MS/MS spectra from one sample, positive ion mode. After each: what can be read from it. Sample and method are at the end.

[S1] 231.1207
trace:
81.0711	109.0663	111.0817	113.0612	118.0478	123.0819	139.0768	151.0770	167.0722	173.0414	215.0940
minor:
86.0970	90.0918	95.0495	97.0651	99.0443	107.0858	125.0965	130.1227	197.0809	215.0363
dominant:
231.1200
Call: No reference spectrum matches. Formula: undetermined. Low-mass fragments fit 107.0858 C8H11+, 90.0918 C4H12NO+, 86.0970 C5H12N+. RT 1.0 min.

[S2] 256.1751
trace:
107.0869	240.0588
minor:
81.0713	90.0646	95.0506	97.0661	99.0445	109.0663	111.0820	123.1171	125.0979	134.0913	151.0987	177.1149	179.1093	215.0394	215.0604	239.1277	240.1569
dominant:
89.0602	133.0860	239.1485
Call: [M+NH4]+ of C10H22O6; best candidate, uncertain: pentaethylene glycol, OCCOCCOCCOCCOCCO. This scan alone may not settle the call. (p = 0.59). RT 0.9 min.
Ranked candidates for C10H22O6 [M+NH4]+: pentaethylene glycol, OCCOCCOCCOCCOCCO 0.59; something else 0.41
Peaks: m/z 89.0602 C4H9O2+; m/z 99.0445 C5H7O2+; m/z 123.1171 C9H15+; m/z 239.1485 C10H23O6+

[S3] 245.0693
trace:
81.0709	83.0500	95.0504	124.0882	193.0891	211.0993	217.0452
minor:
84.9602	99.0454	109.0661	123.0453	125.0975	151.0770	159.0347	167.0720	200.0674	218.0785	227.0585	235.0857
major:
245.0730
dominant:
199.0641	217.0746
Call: Likely metal adduct ion. This scan alone may not settle the call. (p = 0.83). RT 0.9 min.

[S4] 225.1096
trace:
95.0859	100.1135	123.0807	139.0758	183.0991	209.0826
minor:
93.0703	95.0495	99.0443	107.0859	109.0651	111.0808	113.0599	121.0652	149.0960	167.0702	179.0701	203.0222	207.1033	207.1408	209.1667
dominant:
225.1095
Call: Tentative composition C10H18NaO4+. This scan alone may not settle the call. RT 1.0 min.

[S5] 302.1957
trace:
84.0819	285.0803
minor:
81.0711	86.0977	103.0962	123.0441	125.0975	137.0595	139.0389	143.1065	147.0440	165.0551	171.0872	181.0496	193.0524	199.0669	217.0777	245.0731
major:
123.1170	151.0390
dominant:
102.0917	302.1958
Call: [M+H]+ of C15H27NO5; best candidate, uncertain: CC1(C)CC(OC(=O)CCC(=O)O)CC(C)(C)N1CCO. (p = 0.69). RT 1.0 min.
Ranked candidates for C15H27NO5 [M+H]+: CC1(C)CC(OC(=O)CCC(=O)O)CC(C)(C)N1CCO 0.69; something else 0.31
Peaks: m/z 84.0819 C5H10N+; m/z 102.0917 C5H12NO+; m/z 123.0441 C7H7O2+; m/z 123.1170 C9H15+; m/z 137.0595 C8H9O2+; m/z 139.0389 C7H7O3+; m/z 143.1065 C8H15O2+; m/z 147.0440 C9H7O2+; m/z 151.0390 C8H7O3+; m/z 165.0551 C9H9O3+; m/z 302.1958 C15H28NO5+ (precursor)

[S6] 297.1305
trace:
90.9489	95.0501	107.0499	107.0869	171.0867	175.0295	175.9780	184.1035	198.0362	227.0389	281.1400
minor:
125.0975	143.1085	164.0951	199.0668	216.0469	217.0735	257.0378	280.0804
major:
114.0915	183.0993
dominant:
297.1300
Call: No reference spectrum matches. Formula: undetermined. Low-mass fragments fit 114.0915 C6H12NO+, 107.0499 C7H7O+. RT 1.0 min.

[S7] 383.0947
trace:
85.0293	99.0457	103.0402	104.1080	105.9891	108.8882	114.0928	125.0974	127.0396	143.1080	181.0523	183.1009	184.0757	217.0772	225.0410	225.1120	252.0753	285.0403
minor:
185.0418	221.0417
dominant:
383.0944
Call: Likely Benzoic acid + 1O, 2MeO, O-Hex, COc1cc(C(=O)OC2OC(CO)C(O)C(O)C2O)cc(OC)c1O or a close isomer (C15H20O10, [M+Na]+). Class: Tannins. (p = 0.80). RT 1.0 min.
Ranked candidates for C15H20O10 [M+Na]+: Benzoic acid + 1O, 2MeO, O-Hex, COc1cc(C(=O)OC2OC(CO)C(O)C(O)C2O)cc(OC)c1O 0.13; Glucosyringic acid, COc1cc(C(=O)O)cc(OC)c1OC1OC(CO)C(O)C(O)C1O 0.04; something else 0.83
Peaks: m/z 85.0293 C4H5O2+; m/z 127.0396 C6H7O3+; m/z 183.1009 C10H15O3+; m/z 185.0418 C6H10NaO5+; m/z 221.0417 C9H10NaO5+; m/z 225.1120 C12H17O4+; m/z 383.0944 C15H20NaO10+ (precursor)

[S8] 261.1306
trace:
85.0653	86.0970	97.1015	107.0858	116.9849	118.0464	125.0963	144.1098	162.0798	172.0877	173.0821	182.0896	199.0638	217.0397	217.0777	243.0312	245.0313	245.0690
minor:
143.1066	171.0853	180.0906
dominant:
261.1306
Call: The ion is C10H22NaO6+. This ion alone may not settle the call. RT 1.0 min.

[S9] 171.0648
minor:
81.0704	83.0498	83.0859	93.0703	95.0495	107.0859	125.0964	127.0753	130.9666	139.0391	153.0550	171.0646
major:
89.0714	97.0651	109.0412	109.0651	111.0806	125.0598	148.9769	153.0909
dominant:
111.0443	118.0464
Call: Ion C8H11O4+, likely [M+H]+ of C8H10O4; structure open. (p = 0.96). RT 0.9 min.
Peaks: m/z 81.0704 C6H9+; m/z 83.0498 C5H7O+; m/z 83.0859 C6H11+; m/z 93.0703 C7H9+; m/z 95.0495 C6H7O+; m/z 97.0651 C6H9O+; m/z 109.0651 C7H9O+; m/z 111.0443 C6H7O2+; m/z 125.0598 C7H9O2+; m/z 127.0753 C7H11O2+; m/z 139.0391 C7H7O3+; m/z 153.0550 C8H9O3+; m/z 171.0646 C8H11O4+ (precursor)

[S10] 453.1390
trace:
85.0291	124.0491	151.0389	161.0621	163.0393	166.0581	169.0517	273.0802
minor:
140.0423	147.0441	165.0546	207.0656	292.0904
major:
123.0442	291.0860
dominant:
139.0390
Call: Tentatively Catechin 7-O-glucopyranoside, OCC1OC(Oc2cc(O)c3c(c2)OC(c2ccc(O)c(O)c2)C(O)C3)C(O)C(O)C1O or a related isomer (C21H24O11, [M+H]+). Class: Flavonoids. (p = 0.50). RT 1.0 min.
Ranked candidates for C21H24O11 [M+H]+: Catechin 7-O-glucopyranoside, OCC1OC(Oc2cc(O)c3c(c2)OC(c2ccc(O)c(O)c2)C(O)C3)C(O)C(O)C1O 0.50; Catechin-5-O-glucoside, OCC1OC(Oc2cc(O)cc3c2CC(O)C(c2ccc(O)c(O)c2)O3)C(O)C(O)C1O 0.17; Catechin 4'-O-glucopyranoside, OCC1OC(Oc2ccc(C3Oc4cc(O)cc(O)c4CC3O)cc2O)C(O)C(O)C1O 0.07; Catechin 3'-glucoside, OCC1OC(Oc2cc(C3Oc4cc(O)cc(O)c4CC3O)ccc2O)C(O)C(O)C1O 0.05; something else 0.21
Peaks: m/z 123.0442 C7H7O2+; m/z 139.0390 C7H7O3+; m/z 147.0441 C9H7O2+; m/z 165.0546 C9H9O3+; m/z 207.0656 C11H11O4+; m/z 291.0860 C15H15O6+

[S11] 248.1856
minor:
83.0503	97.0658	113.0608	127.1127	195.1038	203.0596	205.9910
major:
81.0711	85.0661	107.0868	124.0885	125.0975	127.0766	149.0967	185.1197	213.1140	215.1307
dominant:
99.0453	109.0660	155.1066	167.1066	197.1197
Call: Ion C12H26NO4+, likely [M+NH4]+ of C12H22O4; structure open. RT 0.9 min.

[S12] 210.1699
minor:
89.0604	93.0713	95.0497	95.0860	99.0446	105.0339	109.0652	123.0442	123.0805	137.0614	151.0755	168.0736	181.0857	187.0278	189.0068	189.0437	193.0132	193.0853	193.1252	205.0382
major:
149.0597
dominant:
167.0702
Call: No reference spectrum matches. Formula: undetermined. RT 0.8 min.

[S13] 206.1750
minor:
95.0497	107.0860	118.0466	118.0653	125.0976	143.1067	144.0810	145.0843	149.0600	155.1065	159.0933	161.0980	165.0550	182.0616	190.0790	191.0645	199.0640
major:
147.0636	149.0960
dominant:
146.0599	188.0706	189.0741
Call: Tentative composition C10H24NO3+. Much of the strong signal is not assigned to this ion. RT 1.0 min.

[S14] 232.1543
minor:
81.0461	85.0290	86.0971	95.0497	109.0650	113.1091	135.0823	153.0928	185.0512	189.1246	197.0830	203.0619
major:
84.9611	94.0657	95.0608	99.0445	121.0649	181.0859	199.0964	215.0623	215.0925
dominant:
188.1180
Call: Tentative composition C11H22NO4+. Much of the strong signal is not assigned to this ion. RT 0.8 min.

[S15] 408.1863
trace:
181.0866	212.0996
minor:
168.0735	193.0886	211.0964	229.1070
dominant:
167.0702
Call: Tentatively COc1cc(CC(O)CO)cc(OC)c1OC1OC(CO)C(O)C(O)C1O or a related isomer (C17H26O10, [M+NH4]+). (p = 0.53). RT 0.9 min.
Ranked candidates for C17H26O10 [M+NH4]+: COc1cc(CC(O)CO)cc(OC)c1OC1OC(CO)C(O)C(O)C1O 0.53; Todatriol glucoside, COc1cc(CC(O)COC2OC(CO)C(O)C(O)C2O)cc(O)c1OC 0.10; COc1cc(CC(O)COC2OC(CO)C(O)C(O)C2O)cc(OC)c1O 0.06; something else 0.31
Peaks: m/z 167.0702 C9H11O3+; m/z 211.0964 C11H15O4+; m/z 229.1070 C11H17O5+

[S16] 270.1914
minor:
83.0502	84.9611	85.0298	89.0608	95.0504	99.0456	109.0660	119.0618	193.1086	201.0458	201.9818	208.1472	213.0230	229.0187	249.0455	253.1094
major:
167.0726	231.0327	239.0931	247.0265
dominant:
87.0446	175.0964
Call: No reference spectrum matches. Formula: undetermined. RT 0.8 min.

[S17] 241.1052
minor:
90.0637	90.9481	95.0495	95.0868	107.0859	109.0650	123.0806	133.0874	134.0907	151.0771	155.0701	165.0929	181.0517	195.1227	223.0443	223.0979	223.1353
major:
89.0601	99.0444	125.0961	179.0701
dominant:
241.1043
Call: Tentative composition C10H18NaO5+. This scan alone may not settle the call. RT 1.0 min.

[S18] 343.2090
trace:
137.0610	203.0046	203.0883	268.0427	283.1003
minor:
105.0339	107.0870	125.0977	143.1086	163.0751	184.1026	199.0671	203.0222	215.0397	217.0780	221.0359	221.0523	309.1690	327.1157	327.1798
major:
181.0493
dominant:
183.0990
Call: Tentative composition C16H32NaO6+. RT 1.0 min.

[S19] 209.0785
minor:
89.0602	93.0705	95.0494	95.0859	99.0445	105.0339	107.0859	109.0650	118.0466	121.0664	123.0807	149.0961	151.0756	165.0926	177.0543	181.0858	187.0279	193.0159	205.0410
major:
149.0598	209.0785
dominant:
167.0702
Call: Ion C9H14NaO4+, likely [M+Na]+ of C9H14O4; structure open. This ion alone may not settle the call. (p = 0.87). RT 0.9 min.
Peaks: m/z 89.0602 C4H9O2+; m/z 93.0705 C7H9+; m/z 95.0494 C6H7O+; m/z 95.0859 C7H11+; m/z 99.0445 C5H7O2+; m/z 105.0339 C7H5O+; m/z 107.0859 C8H11+; m/z 109.0650 C7H9O+; m/z 149.0598 C9H9O2+; m/z 151.0756 C9H11O2+; m/z 167.0702 C9H11O3+; m/z 209.0785 C9H14NaO4+ (precursor)

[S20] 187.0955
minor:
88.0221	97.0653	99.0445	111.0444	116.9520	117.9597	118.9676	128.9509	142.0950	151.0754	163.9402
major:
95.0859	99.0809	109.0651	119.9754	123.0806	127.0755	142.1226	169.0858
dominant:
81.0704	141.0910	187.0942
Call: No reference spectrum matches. Formula: undetermined. Losses from the precursor: H2O to 169.0858, 2 H2O to 151.0754, CH2O2 to 141.0910, C2H4O2 to 127.0755. Low-mass fragments fit 141.0910 C8H13O2+, 127.0755 C7H11O2+, 111.0444 C6H7O2+, 109.0651 C7H9O+, 99.0809 C6H11O+, 99.0445 C5H7O2+, 97.0653 C6H9O+, 95.0859 C7H11+, 81.0704 C6H9+. RT 0.8 min.

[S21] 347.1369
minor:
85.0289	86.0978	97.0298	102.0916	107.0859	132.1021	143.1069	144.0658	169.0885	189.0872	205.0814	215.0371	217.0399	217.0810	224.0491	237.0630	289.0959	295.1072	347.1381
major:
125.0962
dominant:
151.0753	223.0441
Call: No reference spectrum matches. Formula: undetermined. Low-mass fragments fit 144.0658 C6H10NO3+, 143.1069 C8H15O2+, 132.1021 C6H14NO2+, 107.0859 C8H11+, 102.0916 C5H12NO+, 85.0289 C4H5O2+. RT 1.0 min.

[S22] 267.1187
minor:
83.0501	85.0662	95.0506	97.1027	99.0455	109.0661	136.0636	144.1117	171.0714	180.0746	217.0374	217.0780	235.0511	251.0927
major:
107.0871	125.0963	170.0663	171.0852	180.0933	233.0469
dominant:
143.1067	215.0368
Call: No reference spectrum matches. Formula: undetermined. Low-mass fragments fit 143.1067 C8H15O2+. RT 1.0 min.

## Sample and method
Species named by the depositors: Bike
Instrument: Q Exactive
Preparation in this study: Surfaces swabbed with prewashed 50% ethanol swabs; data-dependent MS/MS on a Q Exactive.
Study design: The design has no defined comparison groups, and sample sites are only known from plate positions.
Extract: 50% ethanol swab
Setting: bike and helmet surfaces
Material: swab of bike, helmet or lock surface
Project: Wide MS Course Human Habitat Group 1
Repository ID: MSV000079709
